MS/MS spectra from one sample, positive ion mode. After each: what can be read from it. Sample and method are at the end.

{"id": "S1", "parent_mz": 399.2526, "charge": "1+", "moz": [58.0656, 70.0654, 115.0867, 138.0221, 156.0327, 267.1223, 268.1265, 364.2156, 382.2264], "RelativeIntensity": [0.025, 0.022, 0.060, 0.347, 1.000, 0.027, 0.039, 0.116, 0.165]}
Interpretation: Losses from the precursor: NH3 to 382.2264, H2O + NH3 to 364.2156. Formula candidates: C17H39N2O6S+, score 0.71. Assuming C17H39N2O6S+: assigned ions: 382.2264 C17H36NO6S+, 156.0327 C3H10NO4S+, 138.0221 C3H8NO3S+. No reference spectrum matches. It comes off at 3.7 min.

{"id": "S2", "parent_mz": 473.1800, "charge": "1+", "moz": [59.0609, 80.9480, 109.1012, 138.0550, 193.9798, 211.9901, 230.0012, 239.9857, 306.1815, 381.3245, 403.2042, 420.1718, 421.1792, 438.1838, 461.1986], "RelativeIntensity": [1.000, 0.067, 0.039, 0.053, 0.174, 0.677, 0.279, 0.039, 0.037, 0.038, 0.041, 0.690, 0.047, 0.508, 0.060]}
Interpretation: Tentative composition C25H29O9+. A better scan would help confirm this. Some main peaks are unassigned, so the spectrum may be mixed. It comes off at 3.7 min.

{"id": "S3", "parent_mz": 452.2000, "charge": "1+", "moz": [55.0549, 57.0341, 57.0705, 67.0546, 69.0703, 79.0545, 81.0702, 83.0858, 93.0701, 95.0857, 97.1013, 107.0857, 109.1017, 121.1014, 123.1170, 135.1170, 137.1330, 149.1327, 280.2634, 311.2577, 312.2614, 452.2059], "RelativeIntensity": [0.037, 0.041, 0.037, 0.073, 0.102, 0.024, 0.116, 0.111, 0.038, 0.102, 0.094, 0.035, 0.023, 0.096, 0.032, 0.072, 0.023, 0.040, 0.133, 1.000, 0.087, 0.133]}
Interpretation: Small ions: 121.1014 C9H13+, 95.0857 C7H11+, 83.0858 C6H11+, 81.0702 C6H9+, 69.0703 C5H9+. Formula: undetermined. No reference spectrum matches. It comes off at 3.9 min.

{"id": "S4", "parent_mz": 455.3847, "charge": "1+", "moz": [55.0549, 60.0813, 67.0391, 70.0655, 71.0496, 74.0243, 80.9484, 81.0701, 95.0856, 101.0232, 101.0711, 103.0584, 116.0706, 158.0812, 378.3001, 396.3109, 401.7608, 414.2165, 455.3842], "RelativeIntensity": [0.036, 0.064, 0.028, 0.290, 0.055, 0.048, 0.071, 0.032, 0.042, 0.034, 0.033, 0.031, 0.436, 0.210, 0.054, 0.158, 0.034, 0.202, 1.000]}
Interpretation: Losses from the precursor: C3H9N to 396.3109. Assigned ions: 396.3109 C23H42NO4+, 158.0812 C7H12NO3+, 116.0706 C5H10NO2+, 70.0655 C4H8N+. Tentative composition C26H51N2O4+. Class: Carboxylic acids and derivatives. It comes off at 4.0 min.

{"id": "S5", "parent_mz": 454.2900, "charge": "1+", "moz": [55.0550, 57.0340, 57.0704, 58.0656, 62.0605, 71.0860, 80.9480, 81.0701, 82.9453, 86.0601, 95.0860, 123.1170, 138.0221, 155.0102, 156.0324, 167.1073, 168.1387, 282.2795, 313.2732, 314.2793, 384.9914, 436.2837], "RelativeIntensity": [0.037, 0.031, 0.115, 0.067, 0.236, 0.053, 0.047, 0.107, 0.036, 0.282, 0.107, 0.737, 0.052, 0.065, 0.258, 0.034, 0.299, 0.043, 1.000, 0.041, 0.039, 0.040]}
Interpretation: Main product ions: 313.2732 C19H37O3+, 168.1387 C10H18NO+, 123.1170 C9H15+, 86.0601 C4H8NO+. Likely the lipid LPE 16:0 (C21H44NO7P, [M+H]+). It comes off at 4.3 min.

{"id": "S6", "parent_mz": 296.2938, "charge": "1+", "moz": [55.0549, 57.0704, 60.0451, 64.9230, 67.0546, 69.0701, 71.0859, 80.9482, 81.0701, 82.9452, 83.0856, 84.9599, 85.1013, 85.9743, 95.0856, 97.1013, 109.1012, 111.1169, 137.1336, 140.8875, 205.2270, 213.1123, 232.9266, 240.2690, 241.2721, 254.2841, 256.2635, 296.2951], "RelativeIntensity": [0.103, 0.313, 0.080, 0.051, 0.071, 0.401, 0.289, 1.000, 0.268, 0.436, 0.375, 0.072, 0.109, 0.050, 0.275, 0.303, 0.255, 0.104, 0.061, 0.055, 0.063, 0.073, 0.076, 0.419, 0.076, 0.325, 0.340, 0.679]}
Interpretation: Losses from the precursor: C2H2O to 254.2841. Fragments: 256.2635 C16H34NO+, 240.2690 C16H34N+, 83.0856 C6H11+, 69.0701 C5H9+. Tentative composition C19H38NO+. It comes off at 5.5 min.

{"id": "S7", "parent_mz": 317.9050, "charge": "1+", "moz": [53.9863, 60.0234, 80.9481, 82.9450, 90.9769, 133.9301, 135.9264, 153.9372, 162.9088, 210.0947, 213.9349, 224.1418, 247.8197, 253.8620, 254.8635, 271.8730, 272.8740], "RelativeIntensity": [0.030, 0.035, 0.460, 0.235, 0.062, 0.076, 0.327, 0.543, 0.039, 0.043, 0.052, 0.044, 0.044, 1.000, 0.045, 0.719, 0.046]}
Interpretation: Likely inorganic or metal-containing ion. It comes off at 6.5 min.

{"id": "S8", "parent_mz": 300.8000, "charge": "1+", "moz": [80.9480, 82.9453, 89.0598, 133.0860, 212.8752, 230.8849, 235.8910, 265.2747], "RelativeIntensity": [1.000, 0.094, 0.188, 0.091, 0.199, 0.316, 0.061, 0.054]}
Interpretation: Likely inorganic or metal-containing ion. It comes off at 7.1 min.

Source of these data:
Source given for the study: environmental samples
MS platform: Q Exactive
Preparation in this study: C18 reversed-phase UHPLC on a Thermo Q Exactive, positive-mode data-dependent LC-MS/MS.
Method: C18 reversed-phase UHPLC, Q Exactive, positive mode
Dataset: EMP 500 Metabolomics
